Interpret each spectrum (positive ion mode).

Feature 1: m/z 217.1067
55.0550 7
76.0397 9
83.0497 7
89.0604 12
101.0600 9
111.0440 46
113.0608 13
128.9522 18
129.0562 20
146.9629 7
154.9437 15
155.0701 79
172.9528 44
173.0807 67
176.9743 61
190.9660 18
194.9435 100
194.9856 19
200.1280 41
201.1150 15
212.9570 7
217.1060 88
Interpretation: The ion is C10H17O5+. This scan alone may not settle the call. Much of the strong signal is not assigned to this ion. Observed at 2.4 min.

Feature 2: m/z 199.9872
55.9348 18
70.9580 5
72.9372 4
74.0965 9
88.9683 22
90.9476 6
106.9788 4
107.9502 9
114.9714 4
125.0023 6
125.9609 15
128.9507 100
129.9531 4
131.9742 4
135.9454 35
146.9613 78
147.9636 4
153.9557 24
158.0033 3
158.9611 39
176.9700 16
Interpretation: Likely inorganic or metal-containing ion. Observed at 2.5 min.

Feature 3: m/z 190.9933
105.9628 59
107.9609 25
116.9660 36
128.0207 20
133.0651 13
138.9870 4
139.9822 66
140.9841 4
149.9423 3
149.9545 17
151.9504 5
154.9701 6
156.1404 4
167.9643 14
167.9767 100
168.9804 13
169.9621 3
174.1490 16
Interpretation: Likely inorganic or metal-containing ion. Observed at 2.5 min.

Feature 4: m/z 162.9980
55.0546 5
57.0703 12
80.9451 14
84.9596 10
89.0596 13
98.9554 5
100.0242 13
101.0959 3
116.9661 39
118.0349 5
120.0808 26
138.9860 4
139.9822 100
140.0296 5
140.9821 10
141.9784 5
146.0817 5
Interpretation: Likely inorganic or metal-containing ion. Observed at 2.5 min.

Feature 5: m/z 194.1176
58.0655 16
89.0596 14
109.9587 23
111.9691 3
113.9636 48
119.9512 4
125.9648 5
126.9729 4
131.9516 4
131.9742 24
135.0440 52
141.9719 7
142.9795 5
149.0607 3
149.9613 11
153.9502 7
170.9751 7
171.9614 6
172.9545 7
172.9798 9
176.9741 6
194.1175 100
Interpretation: Best ion formula, uncertain: C11H16NO2+. Observed at 2.5 min.

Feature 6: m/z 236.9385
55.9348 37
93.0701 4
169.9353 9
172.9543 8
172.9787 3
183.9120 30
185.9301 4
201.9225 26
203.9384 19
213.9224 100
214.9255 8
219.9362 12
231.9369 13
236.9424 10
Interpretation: Likely inorganic or metal-containing ion. Observed at 2.5 min.

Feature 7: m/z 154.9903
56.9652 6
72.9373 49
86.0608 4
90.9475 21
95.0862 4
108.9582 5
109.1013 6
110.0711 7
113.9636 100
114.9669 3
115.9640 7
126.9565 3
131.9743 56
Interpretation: Likely inorganic or metal-containing ion. Observed at 2.5 min.

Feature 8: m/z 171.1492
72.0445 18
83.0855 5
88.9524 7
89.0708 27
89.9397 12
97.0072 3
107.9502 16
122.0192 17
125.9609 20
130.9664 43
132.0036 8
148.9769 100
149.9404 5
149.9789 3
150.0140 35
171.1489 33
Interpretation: Best ion formula, uncertain: C9H19N2O+. This scan alone may not settle the call. Much of the strong signal is not assigned to this ion. Observed at 2.5 min.

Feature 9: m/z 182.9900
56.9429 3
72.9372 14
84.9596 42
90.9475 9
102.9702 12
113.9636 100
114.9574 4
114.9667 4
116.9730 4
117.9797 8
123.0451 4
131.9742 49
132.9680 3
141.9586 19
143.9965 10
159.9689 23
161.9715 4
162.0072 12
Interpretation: Likely inorganic or metal-containing ion. Observed at 2.6 min.

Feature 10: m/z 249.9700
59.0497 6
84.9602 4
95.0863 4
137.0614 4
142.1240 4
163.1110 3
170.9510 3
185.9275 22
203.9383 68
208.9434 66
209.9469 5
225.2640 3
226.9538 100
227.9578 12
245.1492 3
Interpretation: Likely inorganic or metal-containing ion. Observed at 2.6 min.

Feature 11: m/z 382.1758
51.0355 4
84.0811 5 (C5H10N+)
91.9264 9
111.0453 6
134.0614 8
212.1176 58 (C13H14N3+)
337.6862 5
364.1704 24
382.1745 100 (C21H24N3O4+ precursor)
Interpretation: Best ion formula, uncertain: C21H24N3O4+. Observed at 2.6 min.

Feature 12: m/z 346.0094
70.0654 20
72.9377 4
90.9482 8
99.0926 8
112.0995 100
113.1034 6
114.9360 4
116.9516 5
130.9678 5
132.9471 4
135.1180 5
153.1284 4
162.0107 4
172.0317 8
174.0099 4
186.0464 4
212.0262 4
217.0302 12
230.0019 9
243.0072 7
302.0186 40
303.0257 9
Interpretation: Probably not a sample metabolite as such: iron adduct ion, FeC10H14N2O8+. This scan alone may not settle the call. Observed at 2.6 min.

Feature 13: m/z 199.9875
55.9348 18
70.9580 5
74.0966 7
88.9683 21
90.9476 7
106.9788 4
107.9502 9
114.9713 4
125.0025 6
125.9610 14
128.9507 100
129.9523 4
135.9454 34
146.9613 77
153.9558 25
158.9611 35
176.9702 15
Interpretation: Likely inorganic or metal-containing ion. Observed at 2.6 min.

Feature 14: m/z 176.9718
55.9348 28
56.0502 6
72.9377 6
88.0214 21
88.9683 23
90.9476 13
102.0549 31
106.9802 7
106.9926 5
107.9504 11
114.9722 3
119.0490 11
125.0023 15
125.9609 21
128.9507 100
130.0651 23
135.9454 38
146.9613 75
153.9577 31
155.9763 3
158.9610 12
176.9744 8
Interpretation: Likely inorganic or metal-containing ion. Observed at 2.6 min.

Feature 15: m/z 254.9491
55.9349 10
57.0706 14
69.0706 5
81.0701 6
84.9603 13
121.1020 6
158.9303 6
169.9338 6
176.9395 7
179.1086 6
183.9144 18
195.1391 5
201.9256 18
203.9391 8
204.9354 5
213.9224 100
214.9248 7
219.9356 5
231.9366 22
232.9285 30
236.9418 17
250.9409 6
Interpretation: Likely inorganic or metal-containing ion. Observed at 2.7 min.

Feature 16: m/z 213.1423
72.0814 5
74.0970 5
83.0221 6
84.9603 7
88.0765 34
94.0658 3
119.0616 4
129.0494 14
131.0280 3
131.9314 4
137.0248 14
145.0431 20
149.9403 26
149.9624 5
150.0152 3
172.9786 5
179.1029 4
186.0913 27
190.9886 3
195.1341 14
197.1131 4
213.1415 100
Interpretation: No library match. No formula scored well. By mass alone: 94.0658 C6H8N+, 74.0970 C4H12N+, 72.0814 C4H10N+. Observed at 2.7 min.

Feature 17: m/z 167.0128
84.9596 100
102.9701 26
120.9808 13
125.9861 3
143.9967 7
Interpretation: Likely inorganic or metal-containing ion. Observed at 2.7 min.

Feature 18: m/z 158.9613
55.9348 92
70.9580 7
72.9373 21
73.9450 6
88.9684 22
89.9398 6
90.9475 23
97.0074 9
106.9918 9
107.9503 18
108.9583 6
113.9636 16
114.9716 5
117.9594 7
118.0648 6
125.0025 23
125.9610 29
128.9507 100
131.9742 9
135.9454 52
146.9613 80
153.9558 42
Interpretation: Likely inorganic or metal-containing ion. Observed at 2.7 min.

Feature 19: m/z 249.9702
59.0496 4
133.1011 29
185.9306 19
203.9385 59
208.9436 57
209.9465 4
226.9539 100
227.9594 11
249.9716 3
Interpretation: Likely inorganic or metal-containing ion. Observed at 2.8 min.

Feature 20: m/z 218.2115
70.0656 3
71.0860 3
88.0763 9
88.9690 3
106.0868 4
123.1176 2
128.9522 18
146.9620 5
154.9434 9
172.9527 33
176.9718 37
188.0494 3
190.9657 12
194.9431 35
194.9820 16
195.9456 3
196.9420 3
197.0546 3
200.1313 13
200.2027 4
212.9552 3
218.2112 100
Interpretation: The ion is C12H28NO2+. This scan alone may not settle the call. Much of the strong signal is not assigned to this ion. Observed at 2.8 min.

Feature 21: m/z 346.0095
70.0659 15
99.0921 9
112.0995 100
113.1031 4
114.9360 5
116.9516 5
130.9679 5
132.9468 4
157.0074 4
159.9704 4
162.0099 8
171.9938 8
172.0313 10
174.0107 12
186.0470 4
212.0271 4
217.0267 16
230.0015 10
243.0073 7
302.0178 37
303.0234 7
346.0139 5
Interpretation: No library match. No formula scored well. By mass alone: 99.0921 C5H11N2+, 70.0659 C4H8N+. Possible markers: 70.0659 (proline immonium). Observed at 2.8 min.

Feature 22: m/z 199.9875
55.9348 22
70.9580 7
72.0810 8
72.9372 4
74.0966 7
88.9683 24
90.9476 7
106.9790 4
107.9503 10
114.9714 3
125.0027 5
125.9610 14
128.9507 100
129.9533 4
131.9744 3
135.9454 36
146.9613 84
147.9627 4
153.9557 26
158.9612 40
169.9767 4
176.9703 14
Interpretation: Likely inorganic or metal-containing ion. Observed at 2.8 min.

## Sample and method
Sample origin: Homo sapiens
Mass spectrometer: Q Exactive
Preparation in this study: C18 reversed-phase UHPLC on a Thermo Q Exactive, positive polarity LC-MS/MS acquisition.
Method: C18 RP-UHPLC, positive mode, Q Exactive
Material: blood plasma
Title: ONR HumanStudy
Accession: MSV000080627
